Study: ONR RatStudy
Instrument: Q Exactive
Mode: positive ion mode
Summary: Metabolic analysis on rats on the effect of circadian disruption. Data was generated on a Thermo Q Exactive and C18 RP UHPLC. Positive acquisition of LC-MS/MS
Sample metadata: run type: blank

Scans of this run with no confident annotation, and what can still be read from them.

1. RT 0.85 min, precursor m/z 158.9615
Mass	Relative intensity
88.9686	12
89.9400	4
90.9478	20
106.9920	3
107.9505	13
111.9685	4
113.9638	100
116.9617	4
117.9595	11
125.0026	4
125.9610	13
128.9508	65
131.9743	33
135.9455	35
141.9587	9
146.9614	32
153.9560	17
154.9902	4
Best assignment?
Likely inorganic or metal-containing ion.

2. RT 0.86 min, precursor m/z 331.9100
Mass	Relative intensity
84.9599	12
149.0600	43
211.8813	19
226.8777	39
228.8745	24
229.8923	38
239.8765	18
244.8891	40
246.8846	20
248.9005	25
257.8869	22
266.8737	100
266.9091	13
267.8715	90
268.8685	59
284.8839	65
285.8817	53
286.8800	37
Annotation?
Likely inorganic or metal-containing ion.

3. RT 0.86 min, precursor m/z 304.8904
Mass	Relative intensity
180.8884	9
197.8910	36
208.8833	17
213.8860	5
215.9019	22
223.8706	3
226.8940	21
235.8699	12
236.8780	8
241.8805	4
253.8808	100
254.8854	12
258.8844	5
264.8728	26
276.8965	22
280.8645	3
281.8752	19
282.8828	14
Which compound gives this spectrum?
Likely inorganic or metal-containing ion.

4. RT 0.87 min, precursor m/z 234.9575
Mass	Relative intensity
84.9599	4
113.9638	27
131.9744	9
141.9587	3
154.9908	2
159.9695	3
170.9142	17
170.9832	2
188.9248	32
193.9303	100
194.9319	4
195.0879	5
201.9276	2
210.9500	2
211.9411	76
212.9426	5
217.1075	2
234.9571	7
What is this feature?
Likely inorganic or metal-containing ion.

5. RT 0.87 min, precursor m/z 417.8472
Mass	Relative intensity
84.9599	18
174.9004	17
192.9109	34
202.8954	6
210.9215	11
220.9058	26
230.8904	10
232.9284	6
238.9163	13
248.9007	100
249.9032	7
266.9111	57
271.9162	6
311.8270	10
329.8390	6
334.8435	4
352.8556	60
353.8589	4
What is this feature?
Likely inorganic or metal-containing ion.

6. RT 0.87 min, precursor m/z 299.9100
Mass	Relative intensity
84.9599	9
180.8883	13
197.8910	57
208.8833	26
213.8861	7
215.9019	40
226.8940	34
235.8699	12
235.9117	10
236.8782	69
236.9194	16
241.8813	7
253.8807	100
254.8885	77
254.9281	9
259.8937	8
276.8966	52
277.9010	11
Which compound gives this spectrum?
Likely inorganic or metal-containing ion.

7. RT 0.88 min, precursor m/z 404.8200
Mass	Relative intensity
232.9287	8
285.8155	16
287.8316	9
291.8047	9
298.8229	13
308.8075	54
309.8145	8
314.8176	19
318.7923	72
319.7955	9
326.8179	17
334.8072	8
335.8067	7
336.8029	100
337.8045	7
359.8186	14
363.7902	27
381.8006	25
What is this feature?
Likely inorganic or metal-containing ion.

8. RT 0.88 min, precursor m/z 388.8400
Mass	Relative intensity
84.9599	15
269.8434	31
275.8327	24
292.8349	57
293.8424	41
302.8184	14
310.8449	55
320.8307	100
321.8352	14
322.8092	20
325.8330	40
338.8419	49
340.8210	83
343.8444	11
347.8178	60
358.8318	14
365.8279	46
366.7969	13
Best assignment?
Likely inorganic or metal-containing ion.
